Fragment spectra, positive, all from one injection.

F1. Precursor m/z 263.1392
(263.139, 100) C14H19N2O3+ precursor | (245.092, 12) | (166.086, 7) C9H12NO2+ (C5H7NO lost) | (203.082, 7) C11H11N2O2+ (C3H8O lost) | (246.096, 7) | (217.134, 6) C13H17N2O+ (CH2O2 lost) | (197.129, 5) C10H17N2O2+ (C4H2O lost) | (198.132, 4) | (204.085, 3) | (120.081, 2) | (150.059, 2) | (169.086, 2) C9H13O3+ (C5H6N2 lost) | (132.102, 1) C6H14NO2+ | (146.063, 1) | (104.053, 1) | (175.087, 1) C10H11N2O+ (C4H8O2 lost) | (188.070, 1) C11H10NO2+ (C3H9NO lost) | (101.060, 1) C5H9O2+ | (116.071, 1) C5H10NO2+ | (133.105, 1) | (199.134, 1) | (129.102, 1) | (245.129, 1) C14H17N2O2+ (H2O lost) | (123.080, 1) C8H11O+ | (166.053, 1) | (174.059, 1) | (109.065, 1) C7H9O+ | (130.065, 1) C9H8N+
Interpretation: Best ion formula, uncertain: C14H19N2O3+. Retention 1.3 min.

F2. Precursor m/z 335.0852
(199.069, 100) C6H12N2NaO4+ | (335.085, 64) C13H16N2NaO7+ precursor | (142.048, 19) C4H9NNaO3+ | (234.037, 13) C9H9NNaO5+ | (171.077, 9) C7H11N2O3+ | (147.113, 7) | (129.102, 7) | (132.066, 7) C5H10NO3+ | (273.085, 6) C12H14N2NaO4+ (CH2O3 lost) | (130.086, 6) C6H12NO2+ | (120.081, 6) | (143.082, 5) C6H11N2O2+ | (177.102, 5) C10H13N2O+ | (181.059, 5) C6H10N2NaO3+ | (162.092, 4) | (317.074, 4) | (200.073, 4) | (216.027, 3)
Interpretation: [M+Na]+ of C13H16N2O7; a weak lead is CC(O)C(NC(=O)CNC(=O)c1cccc(O)c1O)C(=O)O or something close to it. Class: Carboxylic acids and derivatives. Retention 1.4 min.
Structure candidates for C13H16N2O7 [M+Na]+, most likely first: CC(O)C(NC(=O)CNC(=O)c1cccc(O)c1O)C(=O)O: 0.40; none of these: 0.60

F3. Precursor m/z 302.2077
(129.102, 100) | (261.124, 97) | (171.113, 48) C8H15N2O2+ | (136.076, 22) C8H10NO+ | (153.102, 13) C8H13N2O+ | (262.127, 13) | (302.208, 12) C14H28N3O4+ precursor | (147.077, 12) C5H11N2O3+ | (189.123, 11) C8H17N2O3+ | (130.050, 8) C5H8NO3+ | (233.129, 5) | (173.129, 4) C8H17N2O2+ | (158.118, 3) | (284.197, 3) | (128.107, 3)
Interpretation: Ion C14H28N3O4+, likely [M+H]+ of C14H27N3O4; structure open. Class: Carboxylic acids and derivatives. Retention 1.5 min.
Structure candidates for C14H27N3O4 [M+H]+, most likely first: CC(=O)NC(CCCCN)C(=O)NC(CC(C)C)C(=O)O (in silico): 0.08; CCC(C)C(NC(=O)C(CCCCN)NC(C)=O)C(=O)O (in silico): 0.03; none of these: 0.89

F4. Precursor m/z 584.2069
(325.100, 100) | (147.059, 20) C5H11N2OS+ | (437.154, 13) | (326.103, 11) | (231.044, 10) | (436.133, 10) | (308.074, 6) | (454.143, 6) C15H28N5O7S2+ | (181.046, 5) | (379.111, 5) | (293.100, 5) | (288.065, 4) | (149.075, 4) C5H13N2OS+ | (566.198, 4) C21H36N5O9S2+ (H2O lost) | (307.089, 3)
Interpretation: Best ion formula, uncertain: C21H38N5O10S2+. Retention 1.5 min.

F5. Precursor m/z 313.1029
(159.077, 100) C6H11N2O3+ | (137.023, 72) C7H5O3+ | (194.045, 54) C9H8NO4+ | (166.050, 30) C8H8NO3+ | (295.093, 29) C13H15N2O6+ (H2O lost) | (120.066, 21) | (296.208, 6) | (102.055, 5) C4H8NO2+ | (160.080, 5) | (210.021, 4) | (138.027, 3) | (195.048, 3)
Interpretation: [M+H]+ of C13H16N2O7; a weak lead is CC(O)C(NC(=O)CNC(=O)c1cccc(O)c1O)C(=O)O or something close to it. Class: Carboxylic acids and derivatives. Retention 1.5 min.
Structure candidates for C13H16N2O7 [M+H]+, most likely first: CC(O)C(NC(=O)CNC(=O)c1cccc(O)c1O)C(=O)O: 0.59; none of these: 0.41

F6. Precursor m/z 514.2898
(245.113, 100) C10H17N2O5+ | (270.181, 26) C13H24N3O3+ | (129.102, 21) | (252.171, 17) C13H22N3O2+ | (171.113, 10) C8H15N2O2+ | (344.182, 10) C15H26N3O6+ | (227.139, 8) C11H19N2O3+ | (246.117, 7) | (199.144, 6) C10H19N2O2+ | (514.291, 5) C23H40N5O8+ precursor | (244.166, 5) C11H22N3O3+ | (242.150, 4) C11H20N3O3+ | (183.149, 4) | (155.118, 4) | (110.071, 4) | (229.119, 4)
Interpretation: Ion C23H40N5O8+, likely [M+H]+ of C23H39N5O8; structure open. Retention 1.4 min.

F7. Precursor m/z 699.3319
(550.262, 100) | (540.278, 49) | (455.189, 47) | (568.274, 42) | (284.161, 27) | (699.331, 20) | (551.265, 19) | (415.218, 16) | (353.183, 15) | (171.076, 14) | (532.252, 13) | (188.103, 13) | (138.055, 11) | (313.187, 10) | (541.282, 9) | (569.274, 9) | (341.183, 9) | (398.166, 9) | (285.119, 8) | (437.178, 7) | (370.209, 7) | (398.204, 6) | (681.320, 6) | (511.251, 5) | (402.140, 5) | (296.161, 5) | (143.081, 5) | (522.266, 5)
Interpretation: Low-mass fragments fit 171.076 C7H11N2O3+, 138.055 C7H8NO2+. Retention 1.4 min.

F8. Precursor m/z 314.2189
(296.208, 100) C14H26N5O2+ (H2O lost) | (159.077, 97) C6H11N2O3+ | (137.023, 83) C7H5O3+ | (160.080, 45) | (314.219, 39) C14H28N5O3+ precursor | (254.186, 39) C13H24N3O2+ (CH4N2O lost) | (194.045, 39) | (138.027, 36) | (195.048, 34) | (166.050, 31) C8H8NO3+ | (120.066, 24) | (296.096, 22) | (167.053, 17) | (152.057, 17) C5H6N5O+ | (295.093, 11) | (156.102, 11) C8H14NO2+ | (128.107, 10) C7H14NO+ | (130.065, 9) C9H8N+ | (141.114, 9) C6H13N4+ | (297.212, 9) | (142.098, 9) C6H12N3O+ | (270.124, 9) | (121.069, 7) | (100.076, 6) C5H10NO+ | (129.102, 6) | (163.043, 6) | (102.055, 6) C4H8NO2+ | (197.129, 5) C10H17N2O2+
Interpretation: Ion C14H28N5O3+, likely [M+H]+ of C14H27N5O3; structure open. Retention 1.5 min.
Structure candidates for C14H27N5O3 [M+H]+, most likely first: Acetyl-leucyl-argininal, CC(=O)NC(CC(C)C)C(=O)NC(C=O)CCCNC(=N)N: 0.16; none of these: 0.84

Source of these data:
Sample origin: Variovorax sp. GV035
MS platform: Q Exactive
Method: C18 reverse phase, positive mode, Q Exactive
Medium: R2A
Extract: methanol-water (1:1)
Strain: Variovorax sp. GV035
Material: culture supernatant
Study: Populus trees 153 microbial isolates
MassIVE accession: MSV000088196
